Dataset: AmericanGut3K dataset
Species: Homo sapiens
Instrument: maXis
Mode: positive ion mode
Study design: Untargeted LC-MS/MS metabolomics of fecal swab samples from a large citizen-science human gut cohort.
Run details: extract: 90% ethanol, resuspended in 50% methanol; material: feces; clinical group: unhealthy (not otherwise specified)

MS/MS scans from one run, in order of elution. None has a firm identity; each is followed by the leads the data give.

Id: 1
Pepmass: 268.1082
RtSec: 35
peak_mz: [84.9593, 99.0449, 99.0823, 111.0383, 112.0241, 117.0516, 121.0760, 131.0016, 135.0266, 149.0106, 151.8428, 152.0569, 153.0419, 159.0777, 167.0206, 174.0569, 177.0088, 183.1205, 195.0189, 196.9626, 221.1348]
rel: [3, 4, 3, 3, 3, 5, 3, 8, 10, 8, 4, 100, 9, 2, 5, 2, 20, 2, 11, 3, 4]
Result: Ion formula probably C15H14N3O2+.
Annotated peaks: 152.0569 = C7H8N2O2+•

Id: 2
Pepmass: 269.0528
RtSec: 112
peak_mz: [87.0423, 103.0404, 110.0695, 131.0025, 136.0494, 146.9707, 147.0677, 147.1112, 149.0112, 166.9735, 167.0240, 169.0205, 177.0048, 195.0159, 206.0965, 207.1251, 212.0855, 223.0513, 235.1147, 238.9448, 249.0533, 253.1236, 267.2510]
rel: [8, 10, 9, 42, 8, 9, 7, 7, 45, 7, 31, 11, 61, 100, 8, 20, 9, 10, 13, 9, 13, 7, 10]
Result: Ion formula probably C12H10N2NaO4+. Another ion of the same compound would help confirm this.
Annotated peaks: 169.0205 = C4H6N2NaO4+; 103.0404 = C7H5N+•

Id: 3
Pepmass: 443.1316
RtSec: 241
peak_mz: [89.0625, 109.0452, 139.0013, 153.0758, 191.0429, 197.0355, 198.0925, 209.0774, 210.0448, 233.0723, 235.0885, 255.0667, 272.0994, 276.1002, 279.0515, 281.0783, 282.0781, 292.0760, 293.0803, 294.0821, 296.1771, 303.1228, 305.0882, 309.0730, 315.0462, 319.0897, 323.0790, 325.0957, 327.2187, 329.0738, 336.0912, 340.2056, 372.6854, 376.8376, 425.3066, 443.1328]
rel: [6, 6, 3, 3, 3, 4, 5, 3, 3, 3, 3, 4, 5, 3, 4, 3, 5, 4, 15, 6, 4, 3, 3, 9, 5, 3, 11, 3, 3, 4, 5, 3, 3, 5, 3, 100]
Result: Ion formula probably C23H23O9+. This scan alone may not settle the call.

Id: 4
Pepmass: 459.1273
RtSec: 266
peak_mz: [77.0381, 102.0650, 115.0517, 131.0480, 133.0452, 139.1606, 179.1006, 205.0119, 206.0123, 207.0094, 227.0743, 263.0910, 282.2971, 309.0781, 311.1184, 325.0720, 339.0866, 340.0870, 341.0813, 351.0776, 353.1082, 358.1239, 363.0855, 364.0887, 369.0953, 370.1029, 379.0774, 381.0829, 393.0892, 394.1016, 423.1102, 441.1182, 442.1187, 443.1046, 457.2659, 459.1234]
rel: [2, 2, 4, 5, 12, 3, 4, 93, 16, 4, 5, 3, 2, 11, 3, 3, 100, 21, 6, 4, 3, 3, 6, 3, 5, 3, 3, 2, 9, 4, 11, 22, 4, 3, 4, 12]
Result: Ion formula probably C23H23O10+.
Annotated peaks: 459.1234 = C23H23O10+ (precursor); 441.1182 = C23H21O9+ (loss of H2O); 369.0953 = C20H17O7+ (loss of C3H6O3); 363.0855 = C21H15O6+ (loss of C2H8O4); 341.0813 = C22H13O4+; 339.0866 = C19H15O6+; 227.0743 = C7H15O8+; 131.0480 = C9H7O+

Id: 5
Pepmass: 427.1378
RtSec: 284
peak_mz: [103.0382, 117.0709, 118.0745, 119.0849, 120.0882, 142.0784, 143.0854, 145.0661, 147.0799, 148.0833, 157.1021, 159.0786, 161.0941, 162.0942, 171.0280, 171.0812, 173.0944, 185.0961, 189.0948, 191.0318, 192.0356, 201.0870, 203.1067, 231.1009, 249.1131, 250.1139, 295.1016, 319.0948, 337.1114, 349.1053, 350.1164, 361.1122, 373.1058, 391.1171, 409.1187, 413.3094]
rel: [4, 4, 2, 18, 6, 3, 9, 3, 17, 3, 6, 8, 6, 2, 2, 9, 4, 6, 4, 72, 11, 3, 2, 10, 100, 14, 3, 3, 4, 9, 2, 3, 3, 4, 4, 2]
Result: [M+H]+ of C24H23FO4S; a weak lead is Cc1ccc(C2OC(CO)CC(=O)C2O)cc1Cc1ccc(-c2ccc(F)cc2)s1 or something close to it.
Annotated peaks: 349.1053 = C22H18FOS+ (loss of C2H6O3); 249.1131 = C14H17O4+; 191.0318 = C11H8FS+; 171.0812 = C9H12FO2+; 157.1021 = C9H14FO+; 147.0799 = C10H11O+; 119.0849 = C9H11+; 103.0382 = C4H7O3+

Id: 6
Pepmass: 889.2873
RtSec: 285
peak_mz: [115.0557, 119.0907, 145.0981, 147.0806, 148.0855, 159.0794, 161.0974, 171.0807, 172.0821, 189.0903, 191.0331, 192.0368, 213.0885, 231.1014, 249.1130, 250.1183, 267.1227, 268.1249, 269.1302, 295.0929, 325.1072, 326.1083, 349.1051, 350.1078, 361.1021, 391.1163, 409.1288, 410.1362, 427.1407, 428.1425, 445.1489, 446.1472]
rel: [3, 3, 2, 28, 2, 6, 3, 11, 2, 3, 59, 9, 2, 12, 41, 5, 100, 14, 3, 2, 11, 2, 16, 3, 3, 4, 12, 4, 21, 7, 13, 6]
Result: Likely Canagliflozin, Cc1ccc(C2OC(CO)C(O)C(O)C2O)cc1Cc1ccc(-c2ccc(F)cc2)s1 (C24H25FO5S, [2M+H]+). Another ion of the same compound would help confirm this.
Annotated peaks: 159.0794 = C11H11O+

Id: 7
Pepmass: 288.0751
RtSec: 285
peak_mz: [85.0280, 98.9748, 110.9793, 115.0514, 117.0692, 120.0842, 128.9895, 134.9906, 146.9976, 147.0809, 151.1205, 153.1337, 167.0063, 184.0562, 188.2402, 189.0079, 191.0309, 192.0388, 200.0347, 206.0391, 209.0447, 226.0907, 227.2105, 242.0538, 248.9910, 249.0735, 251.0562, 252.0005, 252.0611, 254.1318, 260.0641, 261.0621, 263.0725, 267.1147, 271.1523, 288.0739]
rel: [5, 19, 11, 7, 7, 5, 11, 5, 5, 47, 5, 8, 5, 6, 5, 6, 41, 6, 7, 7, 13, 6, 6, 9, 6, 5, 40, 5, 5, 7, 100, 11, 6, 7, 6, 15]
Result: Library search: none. No confident formula. Low-mass fragments fit 117.0692 C9H9+, 85.0280 C4H5O2+.

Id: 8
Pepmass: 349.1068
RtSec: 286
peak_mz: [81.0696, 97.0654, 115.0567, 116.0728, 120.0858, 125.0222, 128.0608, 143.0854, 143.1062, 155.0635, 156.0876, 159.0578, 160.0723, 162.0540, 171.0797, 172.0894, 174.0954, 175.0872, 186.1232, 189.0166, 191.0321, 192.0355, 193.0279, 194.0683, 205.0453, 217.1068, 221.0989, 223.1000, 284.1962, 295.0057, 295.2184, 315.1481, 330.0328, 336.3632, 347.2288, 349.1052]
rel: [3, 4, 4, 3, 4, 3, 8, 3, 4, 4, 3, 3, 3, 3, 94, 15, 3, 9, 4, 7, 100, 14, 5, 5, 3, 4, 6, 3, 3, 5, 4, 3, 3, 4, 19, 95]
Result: Ion formula probably C21H17O5+.

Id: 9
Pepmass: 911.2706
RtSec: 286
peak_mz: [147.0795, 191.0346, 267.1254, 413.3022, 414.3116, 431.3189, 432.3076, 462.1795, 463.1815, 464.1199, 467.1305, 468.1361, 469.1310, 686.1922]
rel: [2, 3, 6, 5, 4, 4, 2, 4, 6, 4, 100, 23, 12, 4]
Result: Likely Canagliflozin, Cc1ccc(C2OC(CO)C(O)C(O)C2O)cc1Cc1ccc(-c2ccc(F)cc2)s1 (C24H25FO5S, [2M+Na]+). Another ion of the same compound would help confirm this.

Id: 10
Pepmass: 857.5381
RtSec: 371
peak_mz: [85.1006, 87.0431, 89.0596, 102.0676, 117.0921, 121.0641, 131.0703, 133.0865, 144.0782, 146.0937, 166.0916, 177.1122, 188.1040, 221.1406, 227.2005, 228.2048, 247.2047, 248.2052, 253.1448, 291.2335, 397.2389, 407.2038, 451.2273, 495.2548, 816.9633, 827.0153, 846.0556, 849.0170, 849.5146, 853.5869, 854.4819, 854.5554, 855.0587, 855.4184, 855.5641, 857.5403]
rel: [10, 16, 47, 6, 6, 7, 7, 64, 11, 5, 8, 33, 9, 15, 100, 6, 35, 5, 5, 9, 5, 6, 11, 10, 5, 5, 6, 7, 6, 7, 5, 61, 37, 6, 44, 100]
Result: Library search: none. No confident formula. Low-mass fragments fit 131.0703 C6H11O3+, 89.0596 C4H9O2+, 87.0431 C4H7O2+, 85.1006 C6H13+. Often a marker: 89.0596 (polyethylene glycol unit); isomers are possible.
